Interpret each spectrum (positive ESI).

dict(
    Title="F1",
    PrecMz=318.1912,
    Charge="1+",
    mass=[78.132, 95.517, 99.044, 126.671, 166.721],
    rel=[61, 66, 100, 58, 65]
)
Ion formula probably C15H28NO6+. This scan alone may not settle the call. Much of the strong signal is not assigned to this ion. Elutes at 11.2 min. CE 30.

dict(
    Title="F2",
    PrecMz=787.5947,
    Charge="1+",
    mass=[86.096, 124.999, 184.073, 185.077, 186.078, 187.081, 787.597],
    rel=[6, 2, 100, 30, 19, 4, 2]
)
Tentatively the lipid PC 33:1 (C41H80NO8P, [M+CH3CN+H]+). This ion alone may not settle the call. Confidence 0.50. Elutes at 11.2 min. CE 30.

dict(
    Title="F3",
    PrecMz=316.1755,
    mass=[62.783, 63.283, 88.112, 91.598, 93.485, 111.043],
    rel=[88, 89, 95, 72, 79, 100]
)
Ion formula probably C15H26NO6+. This ion alone may not settle the call. Much of the strong signal is not assigned to this ion. The spectrum may be mixed. Elutes at 11.2 min. CE 30.

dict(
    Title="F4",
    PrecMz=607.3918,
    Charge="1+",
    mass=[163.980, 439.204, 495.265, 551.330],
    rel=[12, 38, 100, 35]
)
Ion formula probably C38H56O4P+. Confidence 0.70. Elutes at 11.2 min. CE 30.
Structure candidates for C38H55O4P [M+H]+, most likely first: CC(C)(C)c1ccc(OP(=O)(Oc2ccc(C(C)(C)C)cc2C(C)(C)C)Oc2ccc(C(C)(C)C)cc2C(C)(C)C)cc1 (in silico): 15%; not listed: 85%

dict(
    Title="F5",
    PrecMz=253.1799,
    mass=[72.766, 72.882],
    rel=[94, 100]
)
Ion formula probably C15H25O3+. This scan alone may not settle the call. Much of the strong signal is not assigned to this ion. Elutes at 11.2 min. CE 30.

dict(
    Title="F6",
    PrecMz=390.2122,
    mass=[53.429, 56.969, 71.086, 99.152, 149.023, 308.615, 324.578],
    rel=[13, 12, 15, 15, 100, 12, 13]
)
Ion formula probably C18H32NO8+. This scan alone may not settle the call. Confidence 0.78. The spectrum may be mixed. Elutes at 11.2 min. CE 30.

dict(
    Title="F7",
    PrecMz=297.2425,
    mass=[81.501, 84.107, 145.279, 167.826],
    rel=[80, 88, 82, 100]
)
Ion formula probably C18H33O3+. This scan alone may not settle the call. Much of the strong signal is not assigned to this ion. Elutes at 11.2 min. CE 30.

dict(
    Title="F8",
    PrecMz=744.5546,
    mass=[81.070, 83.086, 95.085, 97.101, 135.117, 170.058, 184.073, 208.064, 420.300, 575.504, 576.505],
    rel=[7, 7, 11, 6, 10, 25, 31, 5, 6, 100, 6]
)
Fragments: 184.073 C5H15NO4P+, 170.058 C4H13NO4P+, 135.117 C10H15+, 95.085 C7H11+, 83.086 C6H11+, 81.070 C6H9+. Ion C41H79NO8P+, likely [M+H]+ of C41H78NO8P; structure open. Confidence 0.98. Elutes at 11.3 min. CE 30.
Structure candidates for C41H78NO8P [M+H]+, most likely first: CCCCCC=CCC=CCCCCCCCC(=O)OC(COC(=O)CCCCCCCCCCCCCCC)COP(=O)(O)OCCN(C)C: 19%; CCCCCC=CCC=CCCCCCCCC(=O)OCC(COP(=O)(O)OCCN(C)C)OC(=O)CCCCCCCCCCCCCCC: 18%; CCCCC=CCCCCCCCC(=O)OCC(COP(=O)(O)OCCN(C)C)OC(=O)CCCCCCCCCC=CCCCCCCCC: 5%; not listed: 58%

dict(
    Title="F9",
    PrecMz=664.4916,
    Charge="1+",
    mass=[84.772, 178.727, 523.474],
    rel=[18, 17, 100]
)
Ion formula C35H71NO8P+; adduct and structure open. This scan alone may not settle the call. Elutes at 11.3 min. CE 30.

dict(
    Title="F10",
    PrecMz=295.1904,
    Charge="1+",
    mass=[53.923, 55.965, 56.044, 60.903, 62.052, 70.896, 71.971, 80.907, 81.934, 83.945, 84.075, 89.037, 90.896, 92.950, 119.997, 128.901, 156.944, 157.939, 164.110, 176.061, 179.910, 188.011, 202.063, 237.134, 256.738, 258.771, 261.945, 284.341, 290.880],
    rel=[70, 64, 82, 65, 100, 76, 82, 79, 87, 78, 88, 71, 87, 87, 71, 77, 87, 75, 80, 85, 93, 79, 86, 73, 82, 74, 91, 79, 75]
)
Ion formula probably C17H27O4+. This scan alone may not settle the call. Much of the strong signal is not assigned to this ion. Elutes at 11.3 min. CE 30.

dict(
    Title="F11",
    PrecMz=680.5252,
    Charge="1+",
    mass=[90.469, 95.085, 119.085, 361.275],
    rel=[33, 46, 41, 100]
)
Ion formula C43H70NO5+; adduct and structure open. Class: Glycerolipids. This scan alone may not settle the call. Confidence 0.98. Elutes at 11.3 min. CE 30.

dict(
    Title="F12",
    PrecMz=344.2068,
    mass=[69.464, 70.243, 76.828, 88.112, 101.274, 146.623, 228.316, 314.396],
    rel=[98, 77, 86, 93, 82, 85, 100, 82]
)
Ion formula probably C17H30NO6+. This ion alone may not settle the call. Much of the strong signal is not assigned to this ion. Elutes at 11.3 min. CE 30.

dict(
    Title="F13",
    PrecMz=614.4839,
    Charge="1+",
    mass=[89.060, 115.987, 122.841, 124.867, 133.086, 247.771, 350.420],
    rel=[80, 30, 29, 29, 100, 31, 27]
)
Fragments: 133.086 C6H13O3+, 89.060 C4H9O2+. Ion formula probably C31H68NO10+. Confidence 0.69. Elutes at 11.3 min. CE 30.
Structure candidates for C31H64O10 [M+NH4]+, most likely first: CCCCCCCCCCCCCOCCOCCOCCOCCOCCOCCOCCOCCOCCO: 22%; not listed: 78%

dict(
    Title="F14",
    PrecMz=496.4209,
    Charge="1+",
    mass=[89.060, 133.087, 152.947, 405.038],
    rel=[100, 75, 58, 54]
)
Ion formula probably C26H58NO7+. This scan alone may not settle the call. Elutes at 11.3 min. CE 30.

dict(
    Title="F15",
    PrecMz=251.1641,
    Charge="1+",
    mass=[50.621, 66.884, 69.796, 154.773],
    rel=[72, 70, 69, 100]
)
Ion formula probably C15H23O3+. This scan alone may not settle the call. Much of the strong signal is not assigned to this ion. The spectrum may be mixed. Elutes at 11.3 min. CE 30.

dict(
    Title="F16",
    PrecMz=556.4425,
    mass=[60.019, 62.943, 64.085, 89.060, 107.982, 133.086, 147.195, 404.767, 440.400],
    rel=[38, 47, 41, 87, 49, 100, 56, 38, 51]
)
Ion formula C28H62NO9+; adduct and structure open. This scan alone may not settle the call. Much of the strong signal is not assigned to this ion. Elutes at 11.3 min. CE 30.

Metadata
Mass spectrometer: Thermo Orbitrap ID-X Tribrid
Method: positive mode lipidomics, C18
Run type: pooled QC
Sample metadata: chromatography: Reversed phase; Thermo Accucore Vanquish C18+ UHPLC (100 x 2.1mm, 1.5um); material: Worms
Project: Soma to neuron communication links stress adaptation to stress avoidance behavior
